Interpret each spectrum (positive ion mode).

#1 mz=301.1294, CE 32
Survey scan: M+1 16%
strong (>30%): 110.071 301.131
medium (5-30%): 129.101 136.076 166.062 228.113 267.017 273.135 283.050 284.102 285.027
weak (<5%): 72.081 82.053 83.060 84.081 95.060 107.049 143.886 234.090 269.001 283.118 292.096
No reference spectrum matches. Formula: undetermined. Mass differences fit NH3 to 284.102, CO to 273.135. Small ions: 136.076 C8H10NO+, 110.071 C5H8N3+, 84.081 C5H10N+, 72.081 C4H10N+. Possible markers: 136.076 (tyrosine immonium), 110.071 (histidine immonium). Retention time: 2.2 min.

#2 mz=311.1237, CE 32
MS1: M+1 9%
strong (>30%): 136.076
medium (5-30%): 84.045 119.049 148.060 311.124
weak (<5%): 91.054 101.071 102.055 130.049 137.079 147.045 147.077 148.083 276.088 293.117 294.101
Likely tyrosylglutamic acid, NC(Cc1ccc(O)cc1)C(=O)NC(CCC(=O)O)C(=O)O or a close isomer (C14H18N2O6, [M+H]+). Retention time: 2.1 min.
Possible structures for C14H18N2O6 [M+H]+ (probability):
  tyrosylglutamic acid, NC(Cc1ccc(O)cc1)C(=O)NC(CCC(=O)O)C(=O)O 0.75
  none of these 0.25
Annotated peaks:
  311.124 = C14H19N2O6+ precursor
  136.076 = C8H10NO+
  130.049 = C5H8NO3+
  119.049 = C8H7O+
  84.045 = C4H6NO+

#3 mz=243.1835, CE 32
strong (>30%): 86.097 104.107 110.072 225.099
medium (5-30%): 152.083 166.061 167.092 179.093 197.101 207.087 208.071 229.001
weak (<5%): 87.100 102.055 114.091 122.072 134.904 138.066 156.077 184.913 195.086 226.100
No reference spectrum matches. Formula: undetermined. Small ions: 110.072 C5H8N3+, 104.107 C5H14NO+, 86.097 C5H12N+. Possible markers: 110.072 (histidine immonium), 104.107 (choline), 86.097 (leucine or isoleucine immonium). The spectrum may be mixed. Retention time: 2.1 min.

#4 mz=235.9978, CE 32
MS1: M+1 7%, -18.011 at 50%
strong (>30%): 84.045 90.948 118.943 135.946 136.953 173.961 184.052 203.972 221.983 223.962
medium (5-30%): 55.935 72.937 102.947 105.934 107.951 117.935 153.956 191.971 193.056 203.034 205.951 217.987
Likely inorganic or metal-containing ion. Retention time: 2.1 min.

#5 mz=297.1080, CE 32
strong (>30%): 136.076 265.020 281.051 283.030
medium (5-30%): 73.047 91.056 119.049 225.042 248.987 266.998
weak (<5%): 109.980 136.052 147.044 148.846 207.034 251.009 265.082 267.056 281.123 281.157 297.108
Likely siloxane background ion. The spectrum may be mixed. Retention time: 2.3 min.

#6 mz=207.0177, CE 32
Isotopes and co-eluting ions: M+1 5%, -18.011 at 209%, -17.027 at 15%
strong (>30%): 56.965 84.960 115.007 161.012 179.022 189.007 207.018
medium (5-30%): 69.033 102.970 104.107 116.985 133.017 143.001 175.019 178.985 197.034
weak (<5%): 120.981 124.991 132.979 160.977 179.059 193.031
Likely calcium adduct ion: CaC5H11O6+. Retention time: 2.3 min.

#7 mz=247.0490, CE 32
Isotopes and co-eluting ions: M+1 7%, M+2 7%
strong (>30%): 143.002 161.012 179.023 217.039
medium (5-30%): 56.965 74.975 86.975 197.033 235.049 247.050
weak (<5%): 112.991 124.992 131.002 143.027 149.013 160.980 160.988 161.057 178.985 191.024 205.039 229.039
Likely metal adduct ion. Retention time: 2.0 min.

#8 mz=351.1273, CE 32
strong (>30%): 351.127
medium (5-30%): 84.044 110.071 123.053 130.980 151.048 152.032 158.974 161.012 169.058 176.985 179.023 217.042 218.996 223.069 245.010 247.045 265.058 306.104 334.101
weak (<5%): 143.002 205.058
Tentative composition C13H20N4NaO6+. This scan alone may not settle the call. The spectrum may be mixed. Retention time: 2.1 min.
Annotated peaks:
  351.127 = C13H20N4NaO6+ precursor
  334.101 = C13H17N3NaO6+ (loss of NH3)
  223.069 = C8H12N2NaO4+
  169.058 = C5H10N2NaO3+
  152.032 = C5H7NNaO3+
  151.048 = C5H8N2NaO2+
  123.053 = C4H8N2NaO+
  110.071 = C5H8N3+
  84.044 = C4H6NO+

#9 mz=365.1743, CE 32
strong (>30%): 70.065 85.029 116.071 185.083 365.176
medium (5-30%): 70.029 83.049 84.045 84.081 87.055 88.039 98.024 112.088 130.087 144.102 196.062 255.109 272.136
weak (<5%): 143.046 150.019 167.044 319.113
Tentative composition C15H29N2O6S+. This scan alone may not settle the call. The spectrum may be mixed. Retention time: 2.1 min.
Annotated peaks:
  365.176 = C15H29N2O6S+ precursor
  272.136 = C12H20N2O5+•
  255.109 = C12H17NO5+•
  196.062 = C9H10NO4+
  185.083 = C12H11NO+•
  167.044 = C7H7N2O3+
  150.019 = C7H4NO3+
  144.102 = C7H14NO2+
  130.087 = C6H12NO2+
  116.071 = C5H10NO2+
  98.024 = C4H4NO2+
  88.039 = C3H6NO2+
  87.055 = C3H7N2O+
  85.029 = C4H5O2+
  84.081 = C5H10N+
  84.045 = C4H6NO+
  83.049 = C5H7O+
  70.065 = C4H8N+
  70.029 = C3H4NO+

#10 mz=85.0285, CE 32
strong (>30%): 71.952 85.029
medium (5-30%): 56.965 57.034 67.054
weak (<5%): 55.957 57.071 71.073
Tentative composition C4H5O2+. Another ion of the same compound would help confirm this. The spectrum may be mixed. Retention time: 2.2 min.

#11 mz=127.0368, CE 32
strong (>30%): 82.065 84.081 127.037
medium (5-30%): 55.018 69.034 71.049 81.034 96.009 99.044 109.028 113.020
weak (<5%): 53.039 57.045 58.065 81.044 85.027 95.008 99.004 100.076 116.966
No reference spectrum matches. Formula: undetermined. Small ions: 96.009 C4H2NO2+, 71.049 C4H7O+, 57.045 C2H5N2+, 55.018 C3H3O+. The spectrum may be mixed. Retention time: 2.1 min.

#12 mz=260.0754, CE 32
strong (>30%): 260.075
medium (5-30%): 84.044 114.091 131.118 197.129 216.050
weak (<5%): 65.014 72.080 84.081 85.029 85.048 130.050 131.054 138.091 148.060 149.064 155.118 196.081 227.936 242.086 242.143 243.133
The ion is C9H11N5NaO3+. Another ion of the same compound would help confirm this. The spectrum may be mixed. Retention time: 2.1 min.

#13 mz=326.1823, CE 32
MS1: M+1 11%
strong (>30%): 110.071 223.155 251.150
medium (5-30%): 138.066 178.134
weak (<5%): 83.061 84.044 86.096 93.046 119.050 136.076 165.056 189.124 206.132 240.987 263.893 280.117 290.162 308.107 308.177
[M+H]+ of C14H23N5O4; a weak lead is CC(C)CC(NC(=O)C(N)Cc1cnc[nH]1)C(=O)NCC(=O)O or something close to it. Likely class: Polypeptides. Retention time: 2.1 min.
Possible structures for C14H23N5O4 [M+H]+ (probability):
  CC(C)CC(NC(=O)C(N)Cc1cnc[nH]1)C(=O)NCC(=O)O 0.18
  CCC(C)C(NC(=O)C(N)Cc1cnc[nH]1)C(=O)NCC(=O)O 0.05
  none of these 0.77
Annotated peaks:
  251.150 = C12H19N4O2+ (loss of C2H5NO2)
  223.155 = C11H19N4O+
  178.134 = C10H16N3+
  138.066 = C6H8N3O+
  110.071 = C5H8N3+
  86.096 = C5H12N+

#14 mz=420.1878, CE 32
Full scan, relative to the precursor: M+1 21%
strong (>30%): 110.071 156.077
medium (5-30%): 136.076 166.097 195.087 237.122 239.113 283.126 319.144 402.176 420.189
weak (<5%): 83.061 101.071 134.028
[M+H]+ of C19H25N5O6; a weak lead is CC(O)C(NC(=O)C(N)Cc1cnc[nH]1)C(=O)NC(Cc1ccc(O)cc1)C(=O)O or something close to it. Retention time: 2.3 min.
Possible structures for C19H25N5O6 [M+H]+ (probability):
  CC(O)C(NC(=O)C(N)Cc1cnc[nH]1)C(=O)NC(Cc1ccc(O)cc1)C(=O)O 0.62
  none of these 0.38
Annotated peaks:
  420.189 = C19H26N5O6+ precursor
  195.087 = C8H11N4O2+
  166.097 = C8H12N3O+
  156.077 = C6H10N3O2+
  136.076 = C8H10NO+
  110.071 = C5H8N3+
  101.071 = C4H9N2O+

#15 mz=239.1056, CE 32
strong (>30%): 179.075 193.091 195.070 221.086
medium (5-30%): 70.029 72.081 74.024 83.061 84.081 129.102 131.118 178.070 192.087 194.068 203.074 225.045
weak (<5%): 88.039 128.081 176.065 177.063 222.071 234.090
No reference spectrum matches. Formula: undetermined. Small ions: 131.118 C6H15N2O+, 129.102 C6H13N2O+, 84.081 C5H10N+, 83.061 C4H7N2+, 74.024 C2H4NO2+, 72.081 C4H10N+. Possible markers: 84.081 (lysine or pipecolate immonium). The spectrum may be mixed. Retention time: 2.2 min.

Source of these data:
Organism: Homo sapiens
MS platform: Thermo Q Exactive HF-X Orbitrap
Sample metadata: birth outcome: Live birth; material: seminal plasma; clinical group: normal semen quality; seminal quality: NSQ; chromatography: Reversed phase; Acquity UPLC HSS T3 C18 (100 x 2.1mm, 1.8um)
Dataset: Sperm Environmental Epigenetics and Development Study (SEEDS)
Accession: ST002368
